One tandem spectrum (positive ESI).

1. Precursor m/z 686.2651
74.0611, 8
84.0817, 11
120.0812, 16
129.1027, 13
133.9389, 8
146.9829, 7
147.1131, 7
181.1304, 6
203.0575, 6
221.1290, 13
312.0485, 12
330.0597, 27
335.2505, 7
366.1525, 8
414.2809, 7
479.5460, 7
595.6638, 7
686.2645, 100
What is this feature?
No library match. No confident formula. By mass alone: 147.1131 C6H15N2O2+, 129.1027 C6H13N2O+, 120.0812 C8H10N+. Commonly read as 120.0812 (phenylalanine immonium), though other structures fit. Retention 4.2 min.

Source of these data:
Organism or sample type: Pseudomonas putida
Instrument: Q Exactive
Study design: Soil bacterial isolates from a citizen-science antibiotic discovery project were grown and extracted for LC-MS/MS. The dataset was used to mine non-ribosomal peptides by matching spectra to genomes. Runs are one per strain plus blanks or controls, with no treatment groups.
Preparation in this study: Strains cultured, extracted and analyzed by LC-MS/MS on a Q Exactive.
Sample: strain: NA-1
Project: Tiny Earth JGI strains Batch 1
